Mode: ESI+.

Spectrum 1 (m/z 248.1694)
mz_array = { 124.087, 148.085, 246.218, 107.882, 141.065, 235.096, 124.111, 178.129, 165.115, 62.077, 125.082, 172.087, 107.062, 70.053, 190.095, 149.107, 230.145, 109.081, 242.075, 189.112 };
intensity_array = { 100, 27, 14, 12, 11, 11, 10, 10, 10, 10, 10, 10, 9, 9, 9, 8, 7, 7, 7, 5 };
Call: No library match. No formula scored well. Elutes at 13.2 min.

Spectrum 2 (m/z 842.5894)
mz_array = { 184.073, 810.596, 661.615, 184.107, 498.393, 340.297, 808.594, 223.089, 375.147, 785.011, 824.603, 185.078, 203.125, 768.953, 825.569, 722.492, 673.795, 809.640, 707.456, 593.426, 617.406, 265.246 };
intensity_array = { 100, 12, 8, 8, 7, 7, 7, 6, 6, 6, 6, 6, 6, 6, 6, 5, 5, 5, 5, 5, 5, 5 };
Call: Ion formula probably C46H85NO10P+. Elutes at 9.8 min.

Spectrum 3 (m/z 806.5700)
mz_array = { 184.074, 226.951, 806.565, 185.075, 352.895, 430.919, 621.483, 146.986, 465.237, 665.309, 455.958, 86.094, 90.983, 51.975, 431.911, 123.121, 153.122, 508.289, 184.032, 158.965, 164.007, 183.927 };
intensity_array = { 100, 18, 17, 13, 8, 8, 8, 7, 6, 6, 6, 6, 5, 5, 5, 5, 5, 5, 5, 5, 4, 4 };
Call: Likely the lipid PC 38:6 (C46H80NO8P, [M+H]+). Elutes at 13.2 min.

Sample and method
Acquired on: maXis
Run type: pooled QC
Method: C18 reverse phase, ESI positive, maXis impact HD
Project: GF vs. SPF Mouse Duodenum
Repository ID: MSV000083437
